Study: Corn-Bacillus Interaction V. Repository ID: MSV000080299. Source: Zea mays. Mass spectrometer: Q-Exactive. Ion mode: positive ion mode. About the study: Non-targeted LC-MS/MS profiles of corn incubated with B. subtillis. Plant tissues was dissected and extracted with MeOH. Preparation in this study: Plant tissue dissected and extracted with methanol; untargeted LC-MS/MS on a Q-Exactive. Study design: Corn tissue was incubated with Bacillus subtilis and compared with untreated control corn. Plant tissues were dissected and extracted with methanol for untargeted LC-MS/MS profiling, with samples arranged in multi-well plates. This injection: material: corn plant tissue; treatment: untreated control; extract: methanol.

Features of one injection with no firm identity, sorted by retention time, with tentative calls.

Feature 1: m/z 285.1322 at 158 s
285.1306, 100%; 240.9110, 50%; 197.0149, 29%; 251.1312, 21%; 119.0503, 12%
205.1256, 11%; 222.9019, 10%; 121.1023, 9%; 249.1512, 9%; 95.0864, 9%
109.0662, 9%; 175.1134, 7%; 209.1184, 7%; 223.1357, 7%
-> By mass alone: 121.1023 C9H13+, 109.0662 C7H9O+, 95.0864 C7H11+.

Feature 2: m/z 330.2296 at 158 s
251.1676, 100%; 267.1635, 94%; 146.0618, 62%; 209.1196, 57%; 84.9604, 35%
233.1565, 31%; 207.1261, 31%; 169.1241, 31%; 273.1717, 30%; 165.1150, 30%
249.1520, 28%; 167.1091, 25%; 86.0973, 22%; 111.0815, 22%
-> Ion formula probably C17H32NO5+. This scan alone may not settle the call. Much of the strong signal is not assigned to this ion.

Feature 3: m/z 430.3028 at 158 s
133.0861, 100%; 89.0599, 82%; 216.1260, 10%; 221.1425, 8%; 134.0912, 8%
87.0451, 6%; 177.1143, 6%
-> Ion formula probably C19H44NO9+. Estimated probability 0.54.
Annotated peaks: 133.0861: C6H13O3+ | 89.0599: C4H9O2+ | 87.0451: C4H7O2+
